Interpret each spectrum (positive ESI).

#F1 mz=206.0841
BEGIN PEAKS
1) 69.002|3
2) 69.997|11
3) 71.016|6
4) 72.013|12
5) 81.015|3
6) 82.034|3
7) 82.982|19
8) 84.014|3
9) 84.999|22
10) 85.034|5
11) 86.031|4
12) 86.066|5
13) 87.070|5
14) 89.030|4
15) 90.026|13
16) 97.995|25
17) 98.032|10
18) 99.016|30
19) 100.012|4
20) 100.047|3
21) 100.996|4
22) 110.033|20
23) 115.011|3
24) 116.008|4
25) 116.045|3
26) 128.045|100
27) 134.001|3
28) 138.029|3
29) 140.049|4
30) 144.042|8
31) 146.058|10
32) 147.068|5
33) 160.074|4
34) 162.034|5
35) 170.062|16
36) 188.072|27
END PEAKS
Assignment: Precursor loses H2O to 188.072, 2 H2O to 170.062. Retention time: 27 s.

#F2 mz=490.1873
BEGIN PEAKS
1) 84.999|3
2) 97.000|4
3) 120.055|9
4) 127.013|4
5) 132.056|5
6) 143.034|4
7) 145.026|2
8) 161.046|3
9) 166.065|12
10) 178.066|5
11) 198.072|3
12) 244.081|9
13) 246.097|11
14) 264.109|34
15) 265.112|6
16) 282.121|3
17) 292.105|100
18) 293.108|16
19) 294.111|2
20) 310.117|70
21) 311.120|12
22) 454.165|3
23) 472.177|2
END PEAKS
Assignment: Tentative formulas, best first: C20H32N3O9S+, score 0.19. Fragments with one fitting formula: 120.055 C6H6N3+. Retention time: 31 s.

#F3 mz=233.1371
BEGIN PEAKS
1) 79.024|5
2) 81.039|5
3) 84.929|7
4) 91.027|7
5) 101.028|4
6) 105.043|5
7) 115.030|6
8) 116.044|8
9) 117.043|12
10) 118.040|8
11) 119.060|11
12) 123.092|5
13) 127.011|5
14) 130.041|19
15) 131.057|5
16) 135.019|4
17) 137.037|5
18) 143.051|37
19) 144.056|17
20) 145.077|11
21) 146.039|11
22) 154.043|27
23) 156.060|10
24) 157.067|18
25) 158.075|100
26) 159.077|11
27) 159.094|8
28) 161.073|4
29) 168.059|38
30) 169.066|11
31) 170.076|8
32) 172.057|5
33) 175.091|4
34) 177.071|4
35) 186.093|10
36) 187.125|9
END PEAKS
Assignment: Fragments with one fitting formula: 123.092 C7H11N2+, 119.060 C7H7N2+. Retention time: 117 s.

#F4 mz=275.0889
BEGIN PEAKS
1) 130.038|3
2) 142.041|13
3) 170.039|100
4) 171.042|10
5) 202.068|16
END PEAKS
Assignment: Tentative formulas, best first: C11H19N2O2S2+, score 0.45. Retention time: 136 s.

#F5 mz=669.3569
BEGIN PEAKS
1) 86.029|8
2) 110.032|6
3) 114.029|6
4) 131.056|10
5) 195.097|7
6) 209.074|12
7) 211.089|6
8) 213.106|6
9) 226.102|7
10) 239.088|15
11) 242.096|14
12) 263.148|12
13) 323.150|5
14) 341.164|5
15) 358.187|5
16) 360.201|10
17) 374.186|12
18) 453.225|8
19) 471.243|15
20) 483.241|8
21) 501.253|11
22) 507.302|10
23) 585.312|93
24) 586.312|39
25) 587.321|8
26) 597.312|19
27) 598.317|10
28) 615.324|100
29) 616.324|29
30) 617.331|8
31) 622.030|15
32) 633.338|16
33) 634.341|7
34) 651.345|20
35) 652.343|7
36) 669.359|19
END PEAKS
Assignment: Precursor loses H2O to 651.345, 3 H2O to 615.324. Retention time: 142 s.

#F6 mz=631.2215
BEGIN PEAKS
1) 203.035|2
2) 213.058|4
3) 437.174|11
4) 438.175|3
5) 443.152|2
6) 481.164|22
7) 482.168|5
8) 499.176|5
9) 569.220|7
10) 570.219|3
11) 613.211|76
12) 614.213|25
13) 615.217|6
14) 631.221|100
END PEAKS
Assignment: Tentative formulas, best first: C23H39N2O18+, score 0.37. Precursor loses H2O to 613.211. Retention time: 150 s.

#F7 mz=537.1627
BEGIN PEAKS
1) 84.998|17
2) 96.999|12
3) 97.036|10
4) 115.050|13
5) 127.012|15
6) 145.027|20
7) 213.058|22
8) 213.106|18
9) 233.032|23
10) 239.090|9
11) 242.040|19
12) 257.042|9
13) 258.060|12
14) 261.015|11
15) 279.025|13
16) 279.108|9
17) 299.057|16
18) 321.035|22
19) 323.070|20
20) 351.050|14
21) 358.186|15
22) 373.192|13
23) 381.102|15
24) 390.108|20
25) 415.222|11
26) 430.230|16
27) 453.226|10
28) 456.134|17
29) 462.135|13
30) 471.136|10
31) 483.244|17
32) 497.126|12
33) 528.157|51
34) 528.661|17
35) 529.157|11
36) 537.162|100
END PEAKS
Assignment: Precursor loses C12H20O10 to 213.058. Fragments with one fitting formula: 115.050 C4H7N2O2+. Retention time: 155 s.

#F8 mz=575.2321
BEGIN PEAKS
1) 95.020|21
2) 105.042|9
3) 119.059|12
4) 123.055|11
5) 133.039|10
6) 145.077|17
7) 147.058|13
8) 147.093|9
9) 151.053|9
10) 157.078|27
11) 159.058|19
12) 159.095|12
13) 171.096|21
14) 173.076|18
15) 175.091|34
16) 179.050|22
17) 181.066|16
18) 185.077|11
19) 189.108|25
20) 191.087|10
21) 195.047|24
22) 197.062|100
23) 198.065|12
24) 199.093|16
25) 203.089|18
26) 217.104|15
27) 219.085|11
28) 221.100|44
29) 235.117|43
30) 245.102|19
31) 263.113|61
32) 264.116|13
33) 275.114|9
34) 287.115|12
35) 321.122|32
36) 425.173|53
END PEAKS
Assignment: Fragments with one fitting formula: 119.059 C7H7N2+. Retention time: 161 s.

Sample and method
Sample origin: Butyriboletus autumniregius
Mass spectrometer: impact HD
Material: mushroom fruiting body tissue
Extract: methanol
Setting: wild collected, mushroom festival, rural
Dataset: Mount Pisgah Mushrooms 2019 Samples
